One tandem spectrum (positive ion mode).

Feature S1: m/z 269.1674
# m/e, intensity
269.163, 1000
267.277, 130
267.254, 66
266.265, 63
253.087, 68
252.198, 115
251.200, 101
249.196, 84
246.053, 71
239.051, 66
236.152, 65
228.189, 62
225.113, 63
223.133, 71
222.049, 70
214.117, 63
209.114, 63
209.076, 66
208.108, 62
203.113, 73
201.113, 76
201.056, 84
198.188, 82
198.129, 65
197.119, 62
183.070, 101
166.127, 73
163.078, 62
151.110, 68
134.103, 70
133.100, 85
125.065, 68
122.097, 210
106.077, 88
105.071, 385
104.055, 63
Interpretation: Ion formula probably C17H21N2O+. A better scan would help confirm this. RT = 227 s

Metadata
Species: Cyanobacteria
MS platform: maXis
Preparation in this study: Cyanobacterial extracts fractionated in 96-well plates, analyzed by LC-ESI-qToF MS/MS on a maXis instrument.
Method: LC-ESI-qToF MS/MS, maXis
Study: Cyanobacteria
Accession: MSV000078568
